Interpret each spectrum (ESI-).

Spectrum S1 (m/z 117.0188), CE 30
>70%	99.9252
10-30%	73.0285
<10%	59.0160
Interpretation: Ion formula C4H5O4-; adduct and structure open. Much of the strong signal is not assigned to this ion. The spectrum may be mixed. Retention time: 6.2 min.

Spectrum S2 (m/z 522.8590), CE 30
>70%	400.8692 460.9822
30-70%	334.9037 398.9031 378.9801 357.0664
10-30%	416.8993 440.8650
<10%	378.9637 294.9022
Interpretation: Reads as inorganic or metal-containing ion. This scan alone may not settle the call. Confidence 0.75. Retention time: 6.1 min.

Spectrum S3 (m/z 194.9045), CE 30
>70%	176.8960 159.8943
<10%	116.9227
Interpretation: Reads as inorganic or metal-containing ion. This scan alone may not settle the call. Confidence 0.78. Retention time: 6.1 min.

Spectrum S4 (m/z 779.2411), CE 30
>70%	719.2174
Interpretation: Best ion formula, uncertain: C29H47O24-. Another ion of the same compound would help confirm this. Confidence 0.60. Retention time: 6.2 min.
Peaks:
719.2174: C27H43O22- (C2H4O2 lost)

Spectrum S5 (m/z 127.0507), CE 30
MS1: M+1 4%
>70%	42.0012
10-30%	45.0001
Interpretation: Ion formula C5H7N2O2-; adduct and structure open. This scan alone may not settle the call. Much of the strong signal is not assigned to this ion. Retention time: 6.1 min.

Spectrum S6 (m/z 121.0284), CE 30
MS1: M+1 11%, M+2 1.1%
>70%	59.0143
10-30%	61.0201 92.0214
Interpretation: Ion formula C7H5O2-; adduct and structure open. This scan alone may not settle the call. Retention time: 6.1 min.

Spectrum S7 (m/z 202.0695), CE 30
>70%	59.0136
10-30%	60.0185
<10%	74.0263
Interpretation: C8H12NO5-; most likely C8H13NO5 as [M-H]-. No structure assigned. This scan alone may not settle the call. Confidence 0.73. The spectrum may be mixed. Retention time: 6.2 min.
Peaks:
59.0136: C2H3O2- (C6H9NO3 lost)
74.0263: C2H4NO2- (C6H8O3 lost)

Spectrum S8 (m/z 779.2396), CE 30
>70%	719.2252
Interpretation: Best ion formula, uncertain: C29H47O24-. Another ion of the same compound would help confirm this. Confidence 0.65. Retention time: 6.1 min.
Peaks:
719.2252: C27H43O22- (C2H4O2 lost)

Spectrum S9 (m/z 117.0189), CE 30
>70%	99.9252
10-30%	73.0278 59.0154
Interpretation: Ion formula C4H5O4-; adduct and structure open. Much of the strong signal is not assigned to this ion. The spectrum may be mixed. Retention time: 6.2 min.

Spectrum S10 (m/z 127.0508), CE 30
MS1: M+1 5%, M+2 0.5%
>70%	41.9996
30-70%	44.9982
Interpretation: C5H7N2O2-; most likely C5H8N2O2 as [M-H]-. No structure assigned. This scan alone may not settle the call. Confidence 0.70. Retention time: 6.2 min.
Peaks:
41.9996: CNO- (C4H7NO lost)
44.9982: CHO2- (C4H6N2 lost)
Candidates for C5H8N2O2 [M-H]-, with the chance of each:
5,6-dihydro thymine, CC1CNC(=O)NC1=O 0.12
5,5-Dimethylhydantoin, CC1(C)NC(=O)NC1=O 0.07
none of these 0.81

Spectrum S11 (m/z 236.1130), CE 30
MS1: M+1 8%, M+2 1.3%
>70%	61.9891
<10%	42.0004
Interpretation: Best ion formula, uncertain: C9H18NO6-. This scan alone may not settle the call. Confidence 0.89. Retention time: 6.2 min.

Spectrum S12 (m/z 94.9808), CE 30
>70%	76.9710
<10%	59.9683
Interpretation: Ion formula CH3O3S-; adduct and structure open. This scan alone may not settle the call. Confidence 0.98. Retention time: 6.2 min.
Peaks:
76.9710: CHO2S- (H2O lost)
Candidates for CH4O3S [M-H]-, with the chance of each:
Methanesulfonic acid, CS(=O)(=O)O 0.11
hydroxymethanesulfinic acid, O=S(O)CO 0.03
sulfanylmethanetriol, OC(O)(O)S 0.03
none of these 0.83

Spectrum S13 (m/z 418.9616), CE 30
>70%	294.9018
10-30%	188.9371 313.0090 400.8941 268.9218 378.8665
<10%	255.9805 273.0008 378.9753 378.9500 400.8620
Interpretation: Reads as inorganic or metal-containing ion. Confidence 0.80. Retention time: 6.1 min.

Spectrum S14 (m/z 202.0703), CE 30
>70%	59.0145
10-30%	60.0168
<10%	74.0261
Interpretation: C8H12NO5-; most likely C8H13NO5 as [M-H]-. No structure assigned. This scan alone may not settle the call. Confidence 0.73. The spectrum may be mixed. Retention time: 6.2 min.
Peaks:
59.0145: C2H3O2- (C6H9NO3 lost)
74.0261: C2H4NO2- (C6H8O3 lost)

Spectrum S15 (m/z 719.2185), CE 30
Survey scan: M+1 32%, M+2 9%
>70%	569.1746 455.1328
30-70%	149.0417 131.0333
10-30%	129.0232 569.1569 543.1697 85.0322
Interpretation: Best ion formula, uncertain: C27H43O22-. This scan alone may not settle the call. Confidence 0.78. Retention time: 6.1 min.
Peaks:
131.0333: C5H7O4-
543.1697: C24H31O14- (C3H12O8 lost)
569.1569: C18H33O20- (C9H10O2 lost)
569.1746: C22H33O17- (C5H10O5 lost)
Candidates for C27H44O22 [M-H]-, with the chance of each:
CC(C)C1OC(COC2OC(CO)C(O)C(OC3OC(C(=O)O)C(O)C(O)C3O)C2O)C(O)C(OC2OC(C(=O)O)C(O)C(O)C2O)C1O 0.12
none of these 0.88

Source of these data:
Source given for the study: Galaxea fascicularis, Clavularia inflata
Instrument: ABI Sciex 6600 TripleTOF
Study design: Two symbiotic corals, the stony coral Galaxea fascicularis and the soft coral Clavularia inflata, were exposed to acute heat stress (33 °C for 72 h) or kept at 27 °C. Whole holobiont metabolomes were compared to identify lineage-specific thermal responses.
Treatment: control (27 °C)
Material: whole coral holobiont
Method: HILIC, negative mode
Time: 72 h
Dataset: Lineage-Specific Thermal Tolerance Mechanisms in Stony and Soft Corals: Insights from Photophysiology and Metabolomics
